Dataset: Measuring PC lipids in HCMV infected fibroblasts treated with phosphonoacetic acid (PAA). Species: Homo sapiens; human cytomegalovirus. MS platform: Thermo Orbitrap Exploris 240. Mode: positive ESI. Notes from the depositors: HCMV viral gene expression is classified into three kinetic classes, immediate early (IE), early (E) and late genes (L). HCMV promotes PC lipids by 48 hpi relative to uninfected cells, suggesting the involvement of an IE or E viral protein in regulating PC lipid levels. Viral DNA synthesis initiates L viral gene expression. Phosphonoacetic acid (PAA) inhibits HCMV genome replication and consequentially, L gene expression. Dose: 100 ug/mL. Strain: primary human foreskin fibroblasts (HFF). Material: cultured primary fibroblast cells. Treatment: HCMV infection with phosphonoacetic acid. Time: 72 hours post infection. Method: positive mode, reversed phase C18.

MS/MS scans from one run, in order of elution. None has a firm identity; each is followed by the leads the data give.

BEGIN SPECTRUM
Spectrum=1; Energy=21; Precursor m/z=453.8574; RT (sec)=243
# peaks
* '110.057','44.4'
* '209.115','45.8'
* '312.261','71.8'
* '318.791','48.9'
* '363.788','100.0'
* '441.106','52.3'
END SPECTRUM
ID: Likely inorganic or metal-containing ion. This scan alone may not settle the call.

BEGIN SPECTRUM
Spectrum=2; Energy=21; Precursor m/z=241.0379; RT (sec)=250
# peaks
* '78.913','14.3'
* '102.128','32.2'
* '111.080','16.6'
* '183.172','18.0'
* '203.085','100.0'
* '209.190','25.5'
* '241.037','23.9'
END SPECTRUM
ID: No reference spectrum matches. Formula: undetermined.

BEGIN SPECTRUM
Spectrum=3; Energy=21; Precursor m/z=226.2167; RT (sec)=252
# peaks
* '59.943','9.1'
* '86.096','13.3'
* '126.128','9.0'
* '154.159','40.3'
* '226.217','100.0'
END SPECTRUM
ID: Ion formula probably C14H28NO+.
Peaks: 86.096 C5H12N+; 126.128 C8H16N+; 154.159 C10H20N+ (C4H8O lost); 226.217 C14H28NO+ precursor

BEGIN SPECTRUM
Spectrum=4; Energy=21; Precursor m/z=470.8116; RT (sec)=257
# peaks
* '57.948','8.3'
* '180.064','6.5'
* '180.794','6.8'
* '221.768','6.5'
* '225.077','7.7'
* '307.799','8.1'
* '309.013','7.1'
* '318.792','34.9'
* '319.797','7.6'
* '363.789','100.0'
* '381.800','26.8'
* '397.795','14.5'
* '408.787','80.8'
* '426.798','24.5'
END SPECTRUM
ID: Likely inorganic or metal-containing ion.

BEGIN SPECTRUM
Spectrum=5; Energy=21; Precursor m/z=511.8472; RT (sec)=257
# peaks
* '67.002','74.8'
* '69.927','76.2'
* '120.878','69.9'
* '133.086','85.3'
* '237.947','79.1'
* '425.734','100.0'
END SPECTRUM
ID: Likely inorganic or metal-containing ion.

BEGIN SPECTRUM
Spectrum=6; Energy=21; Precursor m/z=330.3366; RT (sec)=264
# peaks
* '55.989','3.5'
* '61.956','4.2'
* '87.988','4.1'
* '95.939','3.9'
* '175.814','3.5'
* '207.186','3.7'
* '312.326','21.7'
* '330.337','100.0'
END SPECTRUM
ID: Ion formula probably C20H44NO2+.

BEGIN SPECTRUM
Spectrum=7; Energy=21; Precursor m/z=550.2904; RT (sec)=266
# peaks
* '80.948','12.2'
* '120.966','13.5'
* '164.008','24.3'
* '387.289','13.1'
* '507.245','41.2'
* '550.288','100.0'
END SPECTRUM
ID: The ion is C27H46NNaO7P+. This scan alone may not settle the call.

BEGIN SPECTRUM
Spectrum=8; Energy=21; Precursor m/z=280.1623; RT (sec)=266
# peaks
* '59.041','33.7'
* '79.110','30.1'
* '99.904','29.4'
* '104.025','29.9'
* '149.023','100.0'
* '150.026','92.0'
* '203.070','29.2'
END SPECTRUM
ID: The ion is C16H23O4+. The selected precursor is its M+1 isotope peak.

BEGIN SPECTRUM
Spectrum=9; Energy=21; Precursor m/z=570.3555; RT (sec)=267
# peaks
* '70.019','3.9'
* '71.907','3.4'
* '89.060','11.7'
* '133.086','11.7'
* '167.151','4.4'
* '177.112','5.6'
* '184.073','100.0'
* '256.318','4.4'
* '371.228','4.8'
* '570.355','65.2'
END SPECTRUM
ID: Likely formula C30H52NO7P ([M+H]+, ion C30H53NO7P+). Class: Glycerophospholipids.
Peaks: 184.073 C5H15NO4P+; 570.355 C30H53NO7P+ precursor

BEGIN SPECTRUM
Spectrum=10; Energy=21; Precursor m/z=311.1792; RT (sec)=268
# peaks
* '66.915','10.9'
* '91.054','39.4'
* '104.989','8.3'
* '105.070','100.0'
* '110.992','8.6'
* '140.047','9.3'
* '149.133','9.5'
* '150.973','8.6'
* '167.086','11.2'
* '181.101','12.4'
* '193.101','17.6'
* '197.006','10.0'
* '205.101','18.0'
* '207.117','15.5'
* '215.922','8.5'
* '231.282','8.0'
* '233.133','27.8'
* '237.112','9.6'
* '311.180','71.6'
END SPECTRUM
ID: Ion formula probably C24H23+.
Peaks: 91.054 C7H7+; 105.070 C8H9+; 167.086 C13H11+; 181.101 C14H13+; 193.101 C15H13+; 205.101 C16H13+; 207.117 C16H15+; 233.133 C18H17+ (C6H6 lost); 311.180 C24H23+ precursor

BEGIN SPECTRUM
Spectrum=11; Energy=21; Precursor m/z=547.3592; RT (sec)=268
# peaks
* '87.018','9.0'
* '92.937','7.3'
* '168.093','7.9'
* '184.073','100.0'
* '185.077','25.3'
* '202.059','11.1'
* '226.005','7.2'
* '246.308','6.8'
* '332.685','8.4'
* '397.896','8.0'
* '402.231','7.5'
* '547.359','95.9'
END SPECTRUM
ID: Likely formula C28H52NO7P ([M+H]+, ion C28H53NO7P+). Class: Glycerophospholipids. The selected precursor is its M+1 isotope peak.

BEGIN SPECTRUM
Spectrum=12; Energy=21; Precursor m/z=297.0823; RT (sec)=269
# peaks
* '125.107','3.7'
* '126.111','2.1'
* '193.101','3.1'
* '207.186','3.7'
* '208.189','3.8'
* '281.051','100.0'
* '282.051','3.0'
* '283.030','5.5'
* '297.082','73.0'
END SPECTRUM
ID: Likely siloxane background ion.

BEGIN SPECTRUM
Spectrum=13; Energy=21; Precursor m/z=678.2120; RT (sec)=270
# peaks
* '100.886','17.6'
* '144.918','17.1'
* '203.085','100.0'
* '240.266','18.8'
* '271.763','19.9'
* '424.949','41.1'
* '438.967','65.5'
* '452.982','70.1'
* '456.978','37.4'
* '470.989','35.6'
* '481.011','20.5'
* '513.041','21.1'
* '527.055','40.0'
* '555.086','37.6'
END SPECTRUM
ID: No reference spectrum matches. Formula: undetermined.

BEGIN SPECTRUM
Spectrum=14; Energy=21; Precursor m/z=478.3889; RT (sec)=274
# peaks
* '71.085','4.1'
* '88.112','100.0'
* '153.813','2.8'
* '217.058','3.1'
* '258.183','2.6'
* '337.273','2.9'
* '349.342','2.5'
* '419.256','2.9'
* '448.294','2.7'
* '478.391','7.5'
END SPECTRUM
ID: Ion formula probably C29H52NO4+. Class: Steroids and steroid derivatives.
Peaks: 71.085 C5H11+; 88.112 C5H14N+; 478.391 C29H52NO4+ precursor

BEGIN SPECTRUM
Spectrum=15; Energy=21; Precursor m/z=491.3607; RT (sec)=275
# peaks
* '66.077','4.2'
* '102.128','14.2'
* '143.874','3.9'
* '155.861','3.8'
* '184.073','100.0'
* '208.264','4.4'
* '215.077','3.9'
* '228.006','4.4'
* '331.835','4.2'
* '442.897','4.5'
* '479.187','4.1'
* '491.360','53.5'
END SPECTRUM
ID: Ion formula probably C25H52N2O5P+.
Peaks: 102.128 C6H16N+; 184.073 C5H15NO4P+; 491.360 C25H52N2O5P+ precursor

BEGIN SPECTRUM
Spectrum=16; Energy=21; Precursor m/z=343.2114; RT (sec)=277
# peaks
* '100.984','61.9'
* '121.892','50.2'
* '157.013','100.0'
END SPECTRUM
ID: The ion is C18H31O6+. This scan alone may not settle the call.

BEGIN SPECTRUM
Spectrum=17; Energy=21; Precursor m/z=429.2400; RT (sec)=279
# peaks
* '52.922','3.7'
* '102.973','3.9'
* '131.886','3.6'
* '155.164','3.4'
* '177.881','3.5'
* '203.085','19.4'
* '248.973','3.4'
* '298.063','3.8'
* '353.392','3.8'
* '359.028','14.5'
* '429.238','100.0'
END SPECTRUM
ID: Likely siloxane background ion. This scan alone may not settle the call.

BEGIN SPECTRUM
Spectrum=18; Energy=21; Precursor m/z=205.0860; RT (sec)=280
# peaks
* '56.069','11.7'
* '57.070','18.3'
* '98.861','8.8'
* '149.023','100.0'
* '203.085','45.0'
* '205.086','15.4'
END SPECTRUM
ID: The ion is C12H13O3+.
Peaks: 57.070 C4H9+; 149.023 C8H5O3+ (C4H8 lost); 205.086 C12H13O3+ precursor
Candidates for C12H14O4 [M+H-H2O]+, with the chance of each: Diethyl phthalate, CCOC(=O)c1ccccc1C(=O)OCC, p=30%; Monobutyl phthalate, CCCCOC(=O)c1ccccc1C(=O)O, p=6%; something else, p=64%

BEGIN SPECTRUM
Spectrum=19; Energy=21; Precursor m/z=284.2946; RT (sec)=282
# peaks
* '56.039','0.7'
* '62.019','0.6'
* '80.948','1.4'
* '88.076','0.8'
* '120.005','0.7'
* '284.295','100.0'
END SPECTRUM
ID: Ion formula probably C18H38NO+.

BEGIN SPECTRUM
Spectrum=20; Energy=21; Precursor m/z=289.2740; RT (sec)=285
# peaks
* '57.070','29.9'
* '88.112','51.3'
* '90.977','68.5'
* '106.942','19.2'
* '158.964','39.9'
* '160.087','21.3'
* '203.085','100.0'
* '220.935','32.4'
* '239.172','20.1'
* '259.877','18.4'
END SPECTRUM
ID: Ion formula probably C17H37O3+. The call may need more than this one scan. Much of the strong signal is not assigned to this ion. The spectrum may be mixed.

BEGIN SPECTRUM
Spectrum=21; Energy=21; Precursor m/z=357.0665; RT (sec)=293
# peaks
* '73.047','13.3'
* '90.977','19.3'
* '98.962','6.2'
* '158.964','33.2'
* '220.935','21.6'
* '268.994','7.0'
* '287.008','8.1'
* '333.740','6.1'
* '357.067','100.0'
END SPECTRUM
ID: Likely inorganic or metal-containing ion. The spectrum may be mixed.

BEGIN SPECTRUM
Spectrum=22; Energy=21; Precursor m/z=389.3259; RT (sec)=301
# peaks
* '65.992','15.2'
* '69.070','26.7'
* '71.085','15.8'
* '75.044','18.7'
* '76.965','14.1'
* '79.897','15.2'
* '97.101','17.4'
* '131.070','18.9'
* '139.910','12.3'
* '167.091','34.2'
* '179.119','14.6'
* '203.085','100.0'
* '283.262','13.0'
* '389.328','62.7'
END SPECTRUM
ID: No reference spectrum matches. Tentative formulas, best first: C22H45O5+ (score 0.60, explains 63%). Top candidate: [M+H]+ of C22H44O5. If C22H45O5+: fragments: 283.262 C18H35O2+, 167.091 C6H15O5+, 131.070 C6H11O3+, 97.101 C7H13+, 75.044 C3H7O2+, 71.085 C5H11+, 69.070 C5H9+.
